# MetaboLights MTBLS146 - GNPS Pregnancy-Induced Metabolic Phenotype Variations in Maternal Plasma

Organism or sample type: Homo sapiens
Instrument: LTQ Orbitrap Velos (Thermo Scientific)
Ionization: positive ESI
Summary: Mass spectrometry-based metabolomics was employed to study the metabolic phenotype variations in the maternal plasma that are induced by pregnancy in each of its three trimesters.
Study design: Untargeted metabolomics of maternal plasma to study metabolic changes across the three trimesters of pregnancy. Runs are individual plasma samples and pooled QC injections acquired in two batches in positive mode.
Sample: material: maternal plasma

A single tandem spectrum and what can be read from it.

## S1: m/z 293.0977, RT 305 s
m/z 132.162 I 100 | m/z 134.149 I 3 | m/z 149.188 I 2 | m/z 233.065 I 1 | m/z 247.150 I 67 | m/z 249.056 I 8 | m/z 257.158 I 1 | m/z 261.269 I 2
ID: Best ion formula, uncertain: C10H17N2O8+. This ion alone may not settle the call. Some main peaks are unassigned, so the spectrum may be mixed.
